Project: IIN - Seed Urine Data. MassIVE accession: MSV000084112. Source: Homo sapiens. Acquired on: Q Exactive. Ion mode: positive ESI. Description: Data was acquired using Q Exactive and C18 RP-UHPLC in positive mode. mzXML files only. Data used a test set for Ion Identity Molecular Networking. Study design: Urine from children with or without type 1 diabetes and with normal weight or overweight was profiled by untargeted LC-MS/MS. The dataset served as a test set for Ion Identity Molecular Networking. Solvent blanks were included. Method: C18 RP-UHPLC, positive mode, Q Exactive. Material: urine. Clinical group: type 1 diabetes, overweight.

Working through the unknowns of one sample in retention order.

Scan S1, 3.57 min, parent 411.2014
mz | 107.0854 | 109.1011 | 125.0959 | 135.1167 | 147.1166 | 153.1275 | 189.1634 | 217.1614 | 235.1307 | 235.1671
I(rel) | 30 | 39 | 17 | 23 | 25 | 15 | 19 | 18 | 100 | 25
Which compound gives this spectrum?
Assigned ions: 189.1634 C14H21+, 147.1166 C11H15+, 135.1167 C10H15+, 125.0959 C8H13O+, 109.1011 C8H13+, 107.0854 C8H11+. Best ion formula, uncertain: C21H31O8+. Estimated probability 0.56.

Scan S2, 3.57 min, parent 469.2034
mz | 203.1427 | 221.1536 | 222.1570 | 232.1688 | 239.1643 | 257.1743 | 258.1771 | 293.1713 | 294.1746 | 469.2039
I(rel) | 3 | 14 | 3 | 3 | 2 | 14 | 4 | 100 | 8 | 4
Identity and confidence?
Mass differences fit C6H8O6 to 293.1713. Best ion formula, uncertain: C21H34NaO10+. Estimated probability 0.68.

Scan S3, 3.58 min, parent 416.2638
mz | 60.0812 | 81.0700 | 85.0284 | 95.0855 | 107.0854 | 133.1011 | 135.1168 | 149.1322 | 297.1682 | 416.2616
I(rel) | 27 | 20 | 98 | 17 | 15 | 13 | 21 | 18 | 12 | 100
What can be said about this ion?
Assigned ions: 149.1322 C11H17+, 135.1168 C10H15+, 95.0855 C7H11+, 85.0284 C4H5O2+, 81.0700 C6H9+, 60.0812 C3H10N+. Likely formula C21H37NO7 ([M+H]+, ion C21H38NO7+). Class: Fatty Acyls. Estimated probability 0.97.

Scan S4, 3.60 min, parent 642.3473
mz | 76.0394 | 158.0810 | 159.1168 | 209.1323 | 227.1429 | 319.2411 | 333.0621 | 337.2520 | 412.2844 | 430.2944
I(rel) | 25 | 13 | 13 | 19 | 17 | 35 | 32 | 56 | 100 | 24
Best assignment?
Main product ions: 412.2844 C26H38NO3+, 337.2520 C24H33O+, 319.2411 C24H31+. Tentatively CC(CCC(=O)NCC(=O)O)C1CCC2C3C(O)CC4CC(OC5OC(C(=O)O)C(O)C(O)C5O)CCC4(C)C3CC(O)C12C or a related isomer (C32H51NO12, [M+H]+). Class: Steroids and steroid derivatives. Estimated probability 0.52.
Possible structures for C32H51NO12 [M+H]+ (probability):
  CC(CCC(=O)NCC(=O)O)C1CCC2C3C(O)CC4CC(OC5OC(C(=O)O)C(O)C(O)C5O)CCC4(C)C3CC(O)C12C: 0.19
  CC(CCC(=O)NCC(=O)O)C1CCC2C3CCC4CC(OC5OC(C(=O)O)C(O)C(O)C5O)CC(O)C4(C)C3CC(O)C12C: 0.04
  CC(CCC(=O)NCC(=O)O)C1CCC2C3C(O)CC4CC(O)CCC4(C)C3CC(OC3OC(C(=O)O)C(O)C(O)C3O)C12C (in silico): 0.03
  none of these: 0.74

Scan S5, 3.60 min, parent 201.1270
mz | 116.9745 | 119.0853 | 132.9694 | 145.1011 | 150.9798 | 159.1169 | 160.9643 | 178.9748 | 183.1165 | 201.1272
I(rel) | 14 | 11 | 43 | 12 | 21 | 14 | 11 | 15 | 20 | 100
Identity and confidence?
Mass differences fit H2O to 183.1165, C2H2O to 159.1169. Ion formula C14H17O+; adduct and structure open. A better scan would help confirm this.

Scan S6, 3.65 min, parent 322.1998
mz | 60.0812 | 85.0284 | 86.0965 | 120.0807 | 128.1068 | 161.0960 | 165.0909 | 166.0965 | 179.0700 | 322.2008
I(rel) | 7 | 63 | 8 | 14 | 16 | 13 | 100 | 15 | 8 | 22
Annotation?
Fragment formulas: 165.0909 C10H13O2+, 128.1068 C7H14NO+, 120.0807 C8H10N+, 85.0284 C4H5O2+. Likely formula C18H27NO4 ([M+H]+, ion C18H28NO4+). Estimated probability 0.80.

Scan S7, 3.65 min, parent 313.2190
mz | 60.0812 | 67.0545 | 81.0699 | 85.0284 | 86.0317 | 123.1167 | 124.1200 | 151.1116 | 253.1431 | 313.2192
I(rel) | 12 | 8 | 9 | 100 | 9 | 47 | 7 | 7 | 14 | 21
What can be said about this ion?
Best ion formula, uncertain: C17H30NO4+. The selected precursor is its M+1 isotope peak. Estimated probability 0.61.

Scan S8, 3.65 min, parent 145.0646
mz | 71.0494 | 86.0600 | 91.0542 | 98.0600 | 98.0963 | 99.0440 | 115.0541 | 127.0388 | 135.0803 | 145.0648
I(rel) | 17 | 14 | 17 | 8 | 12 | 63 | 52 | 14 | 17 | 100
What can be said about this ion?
Mass differences fit CH2O to 115.0541. Peaks explained: 115.0541 C9H7+, 91.0542 C7H7+. Best ion formula, uncertain: C10H9O+.

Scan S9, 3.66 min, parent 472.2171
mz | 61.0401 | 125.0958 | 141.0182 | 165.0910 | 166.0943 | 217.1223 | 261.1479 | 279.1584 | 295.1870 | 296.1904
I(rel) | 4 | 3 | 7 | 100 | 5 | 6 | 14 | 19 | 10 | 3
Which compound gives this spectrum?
Fragment formulas: 279.1584 C16H23O4+, 261.1479 C16H21O3+, 217.1223 C14H17O2+, 165.0910 C10H13O2+, 141.0182 C6H5O4+. [M+NH4]+ of C22H30O10; probably alpha-CEHC glucuronide, Cc1c(C)c2c(c(C)c1OC1OC(C(=O)O)C(O)C(O)C1O)CCC(C)(CCC(=O)O)O2 or a near isomer. Class: Organooxygen compounds. Estimated probability 0.85.
Possible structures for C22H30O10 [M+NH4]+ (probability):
  alpha-CEHC glucuronide, Cc1c(C)c2c(c(C)c1OC1OC(C(=O)O)C(O)C(O)C1O)CCC(C)(CCC(=O)O)O2: 0.36
  none of these: 0.64

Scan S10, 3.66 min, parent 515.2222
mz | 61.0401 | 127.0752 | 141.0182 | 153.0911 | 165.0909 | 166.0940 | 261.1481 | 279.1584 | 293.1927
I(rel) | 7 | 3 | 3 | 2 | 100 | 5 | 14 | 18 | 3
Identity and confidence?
Candidate ion formulas, none certain: C23H35N2O11+, score 0.55. If C23H35N2O11+: peaks explained: 279.1584 C16H23O4+, 261.1481 C16H21O3+, 165.0909 C10H13O2+. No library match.

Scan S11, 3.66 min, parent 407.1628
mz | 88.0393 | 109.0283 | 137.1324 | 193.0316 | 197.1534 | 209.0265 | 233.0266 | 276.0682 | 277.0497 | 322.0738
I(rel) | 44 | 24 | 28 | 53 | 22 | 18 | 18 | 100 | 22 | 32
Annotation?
Fragments: 276.0682 C14H14NO3S+, 193.0316 C10H9O2S+, 88.0393 C3H6NO2+. Best ion formula, uncertain: C20H27N2O5S+. Estimated probability 0.63.

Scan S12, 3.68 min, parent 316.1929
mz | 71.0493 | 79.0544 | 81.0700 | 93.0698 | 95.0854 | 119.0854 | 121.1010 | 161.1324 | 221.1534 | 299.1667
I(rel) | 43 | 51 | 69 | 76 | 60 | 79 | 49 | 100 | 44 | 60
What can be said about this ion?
Mass differences fit NH3 to 299.1667. Best ion formula, uncertain: C16H30NO3S+. Estimated probability 0.78.

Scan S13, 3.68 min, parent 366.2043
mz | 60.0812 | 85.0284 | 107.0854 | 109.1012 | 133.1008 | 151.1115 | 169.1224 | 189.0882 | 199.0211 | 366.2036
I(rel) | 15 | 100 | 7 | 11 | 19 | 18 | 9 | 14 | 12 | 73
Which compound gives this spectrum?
Low-mass fragments fit 151.1115 C10H15O+, 133.1008 C10H13+, 109.1012 C8H13+, 85.0284 C4H5O2+, 60.0812 C3H10N+. Often a marker: 85.0284 (the acylcarnitine marker); isomers are possible. Formula: undetermined. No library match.

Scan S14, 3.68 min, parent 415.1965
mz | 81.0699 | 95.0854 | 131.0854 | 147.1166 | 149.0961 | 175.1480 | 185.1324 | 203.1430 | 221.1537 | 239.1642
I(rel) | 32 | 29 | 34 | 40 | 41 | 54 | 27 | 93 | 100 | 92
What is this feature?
Mass differences fit C6H8O6 to 239.1642. Best ion formula, uncertain: C20H31O9+. A better scan would help confirm this. Estimated probability 0.69.

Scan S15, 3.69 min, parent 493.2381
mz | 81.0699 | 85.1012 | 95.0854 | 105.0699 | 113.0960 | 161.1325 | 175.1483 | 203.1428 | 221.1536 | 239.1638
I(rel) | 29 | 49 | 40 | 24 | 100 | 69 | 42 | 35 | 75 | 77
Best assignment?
Candidate ion formulas, none certain: C21H37N2O11+, score 0.66; C33H33O4+, score 0.09. If C21H37N2O11+: assigned ions: 239.1638 C14H23O3+, 221.1536 C14H21O2+, 161.1325 C12H17+, 113.0960 C7H13O+. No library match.

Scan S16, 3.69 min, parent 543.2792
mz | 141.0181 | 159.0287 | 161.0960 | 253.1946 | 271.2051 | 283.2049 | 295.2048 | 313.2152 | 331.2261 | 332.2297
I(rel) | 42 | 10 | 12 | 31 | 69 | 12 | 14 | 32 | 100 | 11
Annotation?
Fragments: 331.2261 C21H31O3+, 313.2152 C21H29O2+, 295.2048 C21H27O+, 271.2051 C19H27O+, 253.1946 C19H25+, 141.0181 C6H5O4+. Tentatively Cortolone-3-glucuronide, CC12CC(OC3OC(C(=O)O)C(O)C(O)C3O)CCC1CCC1C2C(=O)CC2(C)C1CCC2(O)C(O)CO or a related isomer (C27H42O11, [M+H]+). Class: Steroids and steroid derivatives. Estimated probability 0.51.
Possible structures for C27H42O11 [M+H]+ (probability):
  CC12CCC(OC3OC(C(=O)O)C(O)C(O)C3O)CC1CCC1C2C(=O)CC2(C)C1CCC2(O)C(O)CO: 0.23
  Cortolone-3-glucuronide, CC12CC(OC3OC(C(=O)O)C(O)C(O)C3O)CCC1CCC1C2C(=O)CC2(C)C1CCC2(O)C(O)CO: 0.13
  CC12CCC(O)CC1CCC1C2C(O)CC2(C)C1CCC2(O)C(=O)COC1OC(C(=O)O)C(O)C(O)C1O: 0.05
  none of these: 0.59

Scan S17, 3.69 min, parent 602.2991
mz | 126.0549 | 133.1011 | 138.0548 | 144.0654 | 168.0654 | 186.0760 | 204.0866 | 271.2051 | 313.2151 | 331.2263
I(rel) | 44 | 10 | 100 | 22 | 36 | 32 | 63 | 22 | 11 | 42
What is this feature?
Assigned ions: 204.0866 C8H14NO5+, 138.0548 C7H8NO2+. Best ion formula, uncertain: C29H48NO10S+. Estimated probability 0.61.

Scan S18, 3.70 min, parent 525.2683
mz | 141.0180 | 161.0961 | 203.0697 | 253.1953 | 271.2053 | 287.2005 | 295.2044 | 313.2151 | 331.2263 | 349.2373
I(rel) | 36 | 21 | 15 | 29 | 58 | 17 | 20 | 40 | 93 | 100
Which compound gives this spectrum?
Mass differences fit C6H8O6 to 349.2373. Main product ions: 349.2373 C21H33O4+, 331.2263 C21H31O3+. Tentatively CC12CC(=O)C3C(CCC4CC(O)CCC43C)C1CCC2C(=O)COC1OC(C(=O)O)C(O)C(O)C1O or a related isomer (C27H40O10, [M+H]+). Class: Steroids and steroid derivatives. Estimated probability 0.51.
Possible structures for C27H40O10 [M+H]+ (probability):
  CC12CC(=O)C3C(CCC4CC(O)CCC43C)C1CCC2C(=O)COC1OC(C(=O)O)C(O)C(O)C1O: 0.28
  none of these: 0.72

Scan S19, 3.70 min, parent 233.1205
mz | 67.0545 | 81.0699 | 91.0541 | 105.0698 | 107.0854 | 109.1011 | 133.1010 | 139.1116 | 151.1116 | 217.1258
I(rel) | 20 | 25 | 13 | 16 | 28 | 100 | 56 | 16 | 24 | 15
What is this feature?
Best ion formula, uncertain: C11H21O3S+. This spectrum alone may not be enough to confirm it. Estimated probability 0.64.

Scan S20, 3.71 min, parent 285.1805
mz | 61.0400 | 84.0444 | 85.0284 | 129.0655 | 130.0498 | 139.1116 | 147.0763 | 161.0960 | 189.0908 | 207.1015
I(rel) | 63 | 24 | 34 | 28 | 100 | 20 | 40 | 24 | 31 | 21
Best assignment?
Fragment formulas: 189.0908 C12H13O2+, 147.0763 C5H11N2O3+, 130.0498 C5H8NO3+, 85.0284 C4H5O2+. A weak lead: FA 9:1 amide of glutamine, C14H24N2O4, [M+H]+. Estimated probability 0.55.

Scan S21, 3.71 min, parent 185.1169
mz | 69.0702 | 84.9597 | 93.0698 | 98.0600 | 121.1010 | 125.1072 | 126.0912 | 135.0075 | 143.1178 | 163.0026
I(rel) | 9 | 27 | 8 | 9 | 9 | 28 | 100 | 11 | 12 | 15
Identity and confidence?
Fragment formulas: 121.1010 C9H13+, 93.0698 C7H9+, 69.0702 C5H9+. Best ion formula, uncertain: C10H17O3+. Some main peaks are unassigned, so the spectrum may be mixed.

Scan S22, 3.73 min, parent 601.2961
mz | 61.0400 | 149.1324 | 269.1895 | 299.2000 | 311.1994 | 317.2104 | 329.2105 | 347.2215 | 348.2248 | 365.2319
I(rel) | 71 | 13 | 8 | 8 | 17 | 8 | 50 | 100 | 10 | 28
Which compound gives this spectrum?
Low-mass fragments fit 149.1324 C11H17+. Candidate ion formulas, none certain: C28H45N2O12+, score 0.45. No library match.

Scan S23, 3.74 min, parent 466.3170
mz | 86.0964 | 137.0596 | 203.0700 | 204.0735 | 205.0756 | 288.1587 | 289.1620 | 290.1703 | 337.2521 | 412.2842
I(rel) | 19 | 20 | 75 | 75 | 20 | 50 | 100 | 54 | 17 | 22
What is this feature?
Best ion formula, uncertain: C26H44NO6+. A better scan would help confirm this.

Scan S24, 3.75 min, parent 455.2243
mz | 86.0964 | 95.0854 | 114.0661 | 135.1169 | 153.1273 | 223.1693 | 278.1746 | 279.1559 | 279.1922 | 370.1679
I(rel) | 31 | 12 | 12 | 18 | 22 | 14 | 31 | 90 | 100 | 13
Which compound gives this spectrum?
Mass differences fit C6H8O6 to 279.1922. Low-mass fragments fit 153.1273 C10H17O+, 135.1169 C10H15+, 114.0661 C4H8N3O+, 95.0854 C7H11+, 86.0964 C5H12N+. Often a marker: 86.0964 (leucine or isoleucine immonium); isomers are possible. Candidate ion formulas, none certain: C19H31N6O7+, score 0.24. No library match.

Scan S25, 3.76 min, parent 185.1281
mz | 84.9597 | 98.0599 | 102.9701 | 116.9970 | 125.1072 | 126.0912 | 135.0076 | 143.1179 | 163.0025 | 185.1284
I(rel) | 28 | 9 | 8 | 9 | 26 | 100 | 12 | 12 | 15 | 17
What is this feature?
Mass differences fit C2H2O to 143.1179, C2H4O2 to 125.1072. Peaks explained: 126.0912 C7H12NO+, 125.1072 C7H13N2+. Likely formula C9H16N2O2 ([M+H]+, ion C9H17N2O2+). Estimated probability 0.76.
Possible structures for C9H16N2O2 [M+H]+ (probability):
  N-[3-(2-oxopyrrolidin-1-yl)propyl]acetamide, CC(=O)NCCCN1CCCC1=O: 0.46
  none of these: 0.54

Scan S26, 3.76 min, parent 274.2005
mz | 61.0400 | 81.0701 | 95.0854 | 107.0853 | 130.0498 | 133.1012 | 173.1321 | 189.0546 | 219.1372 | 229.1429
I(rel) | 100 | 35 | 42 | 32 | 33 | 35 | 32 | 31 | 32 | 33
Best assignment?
Mass differences fit C2H7N to 229.1429. Low-mass fragments fit 130.0498 C5H8NO3+, 95.0854 C7H11+, 81.0701 C6H9+. Formula: undetermined. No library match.

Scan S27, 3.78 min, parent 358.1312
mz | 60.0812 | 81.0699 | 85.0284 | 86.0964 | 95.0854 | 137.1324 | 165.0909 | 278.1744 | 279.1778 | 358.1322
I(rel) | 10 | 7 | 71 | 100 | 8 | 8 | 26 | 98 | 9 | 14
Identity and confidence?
Mass differences fit SO3 to 278.1744. Fragments: 278.1744 C16H24NO3+, 86.0964 C5H12N+, 85.0284 C4H5O2+. Tentatively Desmethyltetrahydropiperine sulfate, O=C(CCCCc1ccc(O)c(OS(=O)(=O)O)c1)N1CCCCC1 or a related isomer (C16H23NO6S, [M+H]+). Estimated probability 0.51.
Possible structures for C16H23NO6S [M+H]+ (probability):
  Desmethyltetrahydropiperine sulfate, O=C(CCCCc1ccc(O)c(OS(=O)(=O)O)c1)N1CCCCC1: 0.42
  O=C(CCCCc1ccc(OS(=O)(=O)O)c(O)c1)N1CCCCC1 (in silico): 0.04
  none of these: 0.54

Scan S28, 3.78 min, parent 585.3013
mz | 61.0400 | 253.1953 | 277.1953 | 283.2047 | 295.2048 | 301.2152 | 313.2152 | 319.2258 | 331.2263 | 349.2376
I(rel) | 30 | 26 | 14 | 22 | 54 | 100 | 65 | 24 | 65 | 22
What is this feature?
Formula: undetermined. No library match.

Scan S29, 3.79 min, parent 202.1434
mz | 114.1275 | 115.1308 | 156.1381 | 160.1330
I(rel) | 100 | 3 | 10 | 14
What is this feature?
Mass differences fit C2H2O to 160.1330, CH2O2 to 156.1381. Main product ions: 160.1330 C8H18NO2+, 114.1275 C7H16N+. Likely N-Acetylaminooctanoic acid, CCCCCCC(NC(C)=O)C(=O)O (C10H19NO3, [M+H]+). Class: Carboxylic acids and derivatives. Estimated probability 0.73.
Possible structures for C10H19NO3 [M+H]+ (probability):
  N-Acetylaminooctanoic acid, CCCCCCC(NC(C)=O)C(=O)O: 0.73
  none of these: 0.27

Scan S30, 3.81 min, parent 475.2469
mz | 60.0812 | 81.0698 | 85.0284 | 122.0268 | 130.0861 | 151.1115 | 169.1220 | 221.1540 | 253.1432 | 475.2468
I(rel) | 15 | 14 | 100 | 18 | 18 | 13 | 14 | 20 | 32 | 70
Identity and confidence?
Best ion formula, uncertain: C22H39N2O7S+. A better scan would help confirm this. Estimated probability 0.77.
